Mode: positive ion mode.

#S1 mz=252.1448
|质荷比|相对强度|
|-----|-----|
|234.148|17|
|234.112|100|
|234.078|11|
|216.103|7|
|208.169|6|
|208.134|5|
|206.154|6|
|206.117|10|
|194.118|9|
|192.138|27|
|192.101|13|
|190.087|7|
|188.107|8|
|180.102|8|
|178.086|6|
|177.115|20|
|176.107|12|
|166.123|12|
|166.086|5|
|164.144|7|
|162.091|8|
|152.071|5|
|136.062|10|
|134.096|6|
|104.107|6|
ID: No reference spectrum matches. No confident formula. Fragments with one fitting formula: 136.062 C5H6N5+, 104.107 C5H14NO+. tR 38 s.

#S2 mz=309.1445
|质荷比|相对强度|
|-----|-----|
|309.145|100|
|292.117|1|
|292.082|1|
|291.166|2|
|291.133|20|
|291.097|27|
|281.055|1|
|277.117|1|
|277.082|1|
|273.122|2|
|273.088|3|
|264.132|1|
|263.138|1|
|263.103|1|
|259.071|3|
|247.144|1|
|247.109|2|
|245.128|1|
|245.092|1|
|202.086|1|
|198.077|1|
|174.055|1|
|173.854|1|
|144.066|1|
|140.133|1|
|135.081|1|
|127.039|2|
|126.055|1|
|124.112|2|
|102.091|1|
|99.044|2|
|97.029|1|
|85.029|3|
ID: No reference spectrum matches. No confident formula. Fragments with one fitting formula: 127.039 C6H7O3+, 124.112 C8H14N+, 99.044 C5H7O2+, 85.029 C4H5O2+. tR 43 s.

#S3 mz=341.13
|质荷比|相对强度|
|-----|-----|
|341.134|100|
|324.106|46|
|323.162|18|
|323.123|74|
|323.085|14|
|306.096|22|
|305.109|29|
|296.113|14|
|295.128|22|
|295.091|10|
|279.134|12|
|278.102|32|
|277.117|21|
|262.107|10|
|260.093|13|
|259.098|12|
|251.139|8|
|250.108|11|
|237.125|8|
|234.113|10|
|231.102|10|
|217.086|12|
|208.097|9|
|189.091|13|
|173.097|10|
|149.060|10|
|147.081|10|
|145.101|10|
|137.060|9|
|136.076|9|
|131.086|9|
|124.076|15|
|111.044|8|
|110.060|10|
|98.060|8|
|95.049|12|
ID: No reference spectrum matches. No confident formula. Fragments with one fitting formula: 145.101 C11H13+, 137.060 C8H9O2+, 136.076 C8H10NO+, 131.086 C10H11+, 124.076 C7H10NO+, 110.060 C6H8NO+, 98.060 C5H8NO+, 95.049 C6H7O+. tR 132 s.

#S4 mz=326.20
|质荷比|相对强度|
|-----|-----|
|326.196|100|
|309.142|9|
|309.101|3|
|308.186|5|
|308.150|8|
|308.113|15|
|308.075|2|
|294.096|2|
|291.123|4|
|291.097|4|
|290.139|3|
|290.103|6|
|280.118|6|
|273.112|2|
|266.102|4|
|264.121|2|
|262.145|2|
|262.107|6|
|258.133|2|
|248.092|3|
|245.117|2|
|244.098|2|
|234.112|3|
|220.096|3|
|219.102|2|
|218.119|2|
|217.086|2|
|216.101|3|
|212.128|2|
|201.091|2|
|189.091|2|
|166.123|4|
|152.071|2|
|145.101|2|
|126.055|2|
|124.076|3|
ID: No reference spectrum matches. No confident formula. Fragments with one fitting formula: 166.123 C10H16NO+, 145.101 C11H13+, 126.055 C6H8NO2+, 124.076 C7H10NO+. tR 201 s.

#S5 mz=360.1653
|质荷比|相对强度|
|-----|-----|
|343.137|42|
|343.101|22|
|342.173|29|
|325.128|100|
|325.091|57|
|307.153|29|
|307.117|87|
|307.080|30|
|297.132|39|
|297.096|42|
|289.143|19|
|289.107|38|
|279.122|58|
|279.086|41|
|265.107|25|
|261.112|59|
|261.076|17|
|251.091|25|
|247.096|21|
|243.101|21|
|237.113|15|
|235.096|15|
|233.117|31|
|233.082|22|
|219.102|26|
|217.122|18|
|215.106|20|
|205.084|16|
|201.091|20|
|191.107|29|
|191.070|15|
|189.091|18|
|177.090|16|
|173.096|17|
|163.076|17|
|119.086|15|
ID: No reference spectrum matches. No confident formula. Fragments with one fitting formula: 119.086 C9H11+. tR 215 s.

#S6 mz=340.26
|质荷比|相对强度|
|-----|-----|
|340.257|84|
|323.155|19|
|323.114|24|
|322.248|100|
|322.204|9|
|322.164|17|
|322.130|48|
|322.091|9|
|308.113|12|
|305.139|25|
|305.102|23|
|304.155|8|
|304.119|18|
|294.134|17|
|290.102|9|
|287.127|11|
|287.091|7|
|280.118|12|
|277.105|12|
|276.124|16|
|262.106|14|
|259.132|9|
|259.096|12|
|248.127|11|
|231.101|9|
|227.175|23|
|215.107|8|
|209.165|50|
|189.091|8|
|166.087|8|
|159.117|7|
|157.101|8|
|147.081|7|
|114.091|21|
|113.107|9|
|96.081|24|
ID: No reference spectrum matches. No confident formula. Fragments with one fitting formula: 166.087 C9H12NO2+, 159.117 C12H15+, 114.091 C6H12NO+, 113.107 C6H13N2+, 96.081 C6H10N+. tR 225 s.

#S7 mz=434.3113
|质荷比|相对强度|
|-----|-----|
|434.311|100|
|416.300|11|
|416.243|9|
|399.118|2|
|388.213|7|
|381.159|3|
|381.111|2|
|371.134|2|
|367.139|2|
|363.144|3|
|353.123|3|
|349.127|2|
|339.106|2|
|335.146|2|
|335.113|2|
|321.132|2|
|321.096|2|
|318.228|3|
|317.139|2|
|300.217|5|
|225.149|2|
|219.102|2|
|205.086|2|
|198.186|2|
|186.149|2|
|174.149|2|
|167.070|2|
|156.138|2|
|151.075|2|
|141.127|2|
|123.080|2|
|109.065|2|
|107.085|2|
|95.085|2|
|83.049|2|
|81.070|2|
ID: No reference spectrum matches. No confident formula. Fragments with one fitting formula: 174.149 C9H20NO2+, 156.138 C9H18NO+, 141.127 C9H17O+, 123.080 C8H11O+, 109.065 C7H9O+, 107.085 C8H11+, 83.049 C5H7O+, 81.070 C6H9+. tR 266 s.

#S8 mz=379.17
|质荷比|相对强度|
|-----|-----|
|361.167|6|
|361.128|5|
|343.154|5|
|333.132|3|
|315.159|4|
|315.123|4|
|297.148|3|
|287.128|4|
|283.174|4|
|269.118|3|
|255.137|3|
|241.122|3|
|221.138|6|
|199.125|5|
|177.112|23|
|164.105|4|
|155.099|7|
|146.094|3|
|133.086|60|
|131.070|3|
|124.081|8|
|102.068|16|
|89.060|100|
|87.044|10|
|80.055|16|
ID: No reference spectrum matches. No confident formula. Fragments with one fitting formula: 133.086 C6H13O3+, 89.060 C4H9O2+, 87.044 C4H7O2+. tR 298 s.

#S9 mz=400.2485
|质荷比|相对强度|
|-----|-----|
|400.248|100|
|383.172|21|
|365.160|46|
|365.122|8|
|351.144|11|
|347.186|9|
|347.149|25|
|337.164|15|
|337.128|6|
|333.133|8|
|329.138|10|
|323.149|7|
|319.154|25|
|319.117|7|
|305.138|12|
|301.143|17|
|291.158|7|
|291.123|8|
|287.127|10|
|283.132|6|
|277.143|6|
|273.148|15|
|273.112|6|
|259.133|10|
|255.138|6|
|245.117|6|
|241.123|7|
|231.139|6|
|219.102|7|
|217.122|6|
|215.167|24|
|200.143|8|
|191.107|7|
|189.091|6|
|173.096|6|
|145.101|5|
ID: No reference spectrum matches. No confident formula. Fragments with one fitting formula: 145.101 C11H13+. tR 344 s.

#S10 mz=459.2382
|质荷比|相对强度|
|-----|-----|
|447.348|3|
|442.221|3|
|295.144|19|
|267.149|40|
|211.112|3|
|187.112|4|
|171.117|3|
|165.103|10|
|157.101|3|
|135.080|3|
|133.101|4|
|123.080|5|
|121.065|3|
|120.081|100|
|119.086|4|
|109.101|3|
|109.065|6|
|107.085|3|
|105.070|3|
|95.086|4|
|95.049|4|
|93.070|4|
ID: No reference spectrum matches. No confident formula. Fragments with one fitting formula: 165.103 C9H13N2O+, 123.080 C8H11O+, 120.081 C8H10N+, 109.065 C7H9O+. tR 418 s.

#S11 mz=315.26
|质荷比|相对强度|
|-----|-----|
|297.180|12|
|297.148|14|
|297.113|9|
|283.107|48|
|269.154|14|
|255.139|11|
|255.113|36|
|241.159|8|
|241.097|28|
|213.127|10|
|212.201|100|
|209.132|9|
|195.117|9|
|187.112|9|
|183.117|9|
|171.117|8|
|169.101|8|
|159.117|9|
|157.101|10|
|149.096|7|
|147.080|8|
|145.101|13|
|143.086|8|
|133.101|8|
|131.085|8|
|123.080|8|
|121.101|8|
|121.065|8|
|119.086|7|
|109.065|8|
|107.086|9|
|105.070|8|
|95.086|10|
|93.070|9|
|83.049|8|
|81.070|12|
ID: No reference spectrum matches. No confident formula. Fragments with one fitting formula: 109.065 C7H9O+, 107.086 C8H11+, 105.070 C8H9+, 95.086 C7H11+, 93.070 C7H9+, 83.049 C5H7O+, 81.070 C6H9+. tR 429 s.

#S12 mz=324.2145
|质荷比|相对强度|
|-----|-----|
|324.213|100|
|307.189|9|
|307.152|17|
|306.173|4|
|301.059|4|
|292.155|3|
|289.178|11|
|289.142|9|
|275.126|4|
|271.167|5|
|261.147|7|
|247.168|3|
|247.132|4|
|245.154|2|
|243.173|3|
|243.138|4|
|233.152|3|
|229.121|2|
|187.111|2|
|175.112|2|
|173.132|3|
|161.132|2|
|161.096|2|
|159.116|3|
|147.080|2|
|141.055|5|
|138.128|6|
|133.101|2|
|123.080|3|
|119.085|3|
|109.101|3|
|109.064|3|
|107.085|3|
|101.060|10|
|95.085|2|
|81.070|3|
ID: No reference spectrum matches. No confident formula. Fragments with one fitting formula: 138.128 C9H16N+, 119.085 C9H11+, 109.101 C8H13+, 109.064 C7H9O+, 107.085 C8H11+, 101.060 C5H9O2+, 95.085 C7H11+, 81.070 C6H9+. tR 461 s.

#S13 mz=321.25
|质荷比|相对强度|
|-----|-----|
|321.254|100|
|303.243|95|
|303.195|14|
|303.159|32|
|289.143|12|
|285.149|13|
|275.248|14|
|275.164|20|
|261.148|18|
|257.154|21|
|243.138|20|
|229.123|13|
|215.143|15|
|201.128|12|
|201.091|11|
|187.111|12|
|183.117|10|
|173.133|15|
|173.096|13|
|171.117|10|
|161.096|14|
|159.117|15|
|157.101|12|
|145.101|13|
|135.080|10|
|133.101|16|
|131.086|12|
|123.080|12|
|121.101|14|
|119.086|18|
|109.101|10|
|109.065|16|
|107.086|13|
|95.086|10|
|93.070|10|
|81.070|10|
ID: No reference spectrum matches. No confident formula. Fragments with one fitting formula: 121.101 C9H13+, 119.086 C9H11+, 109.101 C8H13+, 109.065 C7H9O+, 107.086 C8H11+, 95.086 C7H11+, 93.070 C7H9+, 81.070 C6H9+. tR 488 s.

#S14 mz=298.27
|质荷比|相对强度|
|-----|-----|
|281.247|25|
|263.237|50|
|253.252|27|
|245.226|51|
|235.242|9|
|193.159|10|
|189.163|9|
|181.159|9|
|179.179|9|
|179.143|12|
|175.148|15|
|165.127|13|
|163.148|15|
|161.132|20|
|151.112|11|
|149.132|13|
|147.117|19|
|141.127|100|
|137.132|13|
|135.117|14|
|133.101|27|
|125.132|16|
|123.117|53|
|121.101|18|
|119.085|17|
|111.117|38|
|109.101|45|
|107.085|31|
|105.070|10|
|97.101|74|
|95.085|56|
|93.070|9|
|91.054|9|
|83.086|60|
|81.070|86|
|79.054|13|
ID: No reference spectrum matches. No confident formula. Fragments with one fitting formula: 97.101 C7H13+, 95.085 C7H11+, 93.070 C7H9+, 91.054 C7H7+, 83.086 C6H11+, 81.070 C6H9+, 79.054 C6H7+. tR 627 s.

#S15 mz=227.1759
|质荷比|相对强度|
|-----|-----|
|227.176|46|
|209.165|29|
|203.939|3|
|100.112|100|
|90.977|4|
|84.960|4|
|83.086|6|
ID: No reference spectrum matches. No confident formula. Fragments with one fitting formula: 100.112 C6H14N+, 83.086 C6H11+. tR 797 s.

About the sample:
Source given for the study: environmental samples
Acquired on: Q Exactive
Setting: coral reef, Moorea
Material: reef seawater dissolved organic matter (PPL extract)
Extract: solid-phase extraction (PPL)
Study: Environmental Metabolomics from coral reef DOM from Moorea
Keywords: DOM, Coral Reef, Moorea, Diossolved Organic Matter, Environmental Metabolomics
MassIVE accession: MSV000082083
